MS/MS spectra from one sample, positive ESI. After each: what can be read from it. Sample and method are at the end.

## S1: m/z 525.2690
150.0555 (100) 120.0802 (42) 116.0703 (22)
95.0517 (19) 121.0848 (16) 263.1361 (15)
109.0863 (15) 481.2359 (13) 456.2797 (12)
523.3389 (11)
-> Low-mass fragments fit 116.0703 C5H10NO2+. tR 270 s.

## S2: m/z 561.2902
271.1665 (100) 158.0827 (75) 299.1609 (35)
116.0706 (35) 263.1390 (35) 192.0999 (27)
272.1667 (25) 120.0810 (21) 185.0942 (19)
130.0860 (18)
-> Low-mass fragments fit 120.0810 C8H10N+, 116.0706 C5H10NO2+. Commonly read as 120.0810 (phenylalanine immonium), though other structures fit. tR 251 s.

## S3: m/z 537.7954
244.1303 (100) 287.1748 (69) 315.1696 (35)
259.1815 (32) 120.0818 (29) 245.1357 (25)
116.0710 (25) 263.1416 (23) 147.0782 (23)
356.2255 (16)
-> Low-mass fragments fit 116.0710 C5H10NO2+. tR 322 s.

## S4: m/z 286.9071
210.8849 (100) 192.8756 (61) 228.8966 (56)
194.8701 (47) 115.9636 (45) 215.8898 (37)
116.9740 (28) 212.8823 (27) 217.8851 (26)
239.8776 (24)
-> Reads as inorganic or metal-containing ion. tR 782 s.

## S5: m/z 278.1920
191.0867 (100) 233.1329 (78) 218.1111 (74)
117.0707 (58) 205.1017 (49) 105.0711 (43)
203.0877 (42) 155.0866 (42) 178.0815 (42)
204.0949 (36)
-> Ion formula C20H24N+; adduct and structure open. This scan alone may not settle the call. tR 563 s.

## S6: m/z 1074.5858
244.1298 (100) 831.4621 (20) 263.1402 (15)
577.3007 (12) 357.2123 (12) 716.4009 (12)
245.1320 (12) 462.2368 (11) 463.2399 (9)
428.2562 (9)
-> No confident match or formula. tR 343 s.

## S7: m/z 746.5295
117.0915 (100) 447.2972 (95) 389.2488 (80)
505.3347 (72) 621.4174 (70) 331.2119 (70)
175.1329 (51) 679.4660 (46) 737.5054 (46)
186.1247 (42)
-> Low-mass fragments fit 117.0915 C6H13O2+. tR 560 s.

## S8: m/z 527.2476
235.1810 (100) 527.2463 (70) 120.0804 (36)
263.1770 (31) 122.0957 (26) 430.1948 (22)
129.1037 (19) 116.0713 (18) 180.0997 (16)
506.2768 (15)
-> Low-mass fragments fit 120.0804 C8H10N+, 116.0713 C5H10NO2+. Commonly read as 120.0804 (phenylalanine immonium), though other structures fit. tR 238 s.

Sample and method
Organism or sample type: Mus musculus
MS platform: maXis
Treatment stage: Treatment
Treatment: 2FL in drinking water
Time: day of treatment: d3
Material: feces
Method: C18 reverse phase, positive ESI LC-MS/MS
Tags: Metabolomics
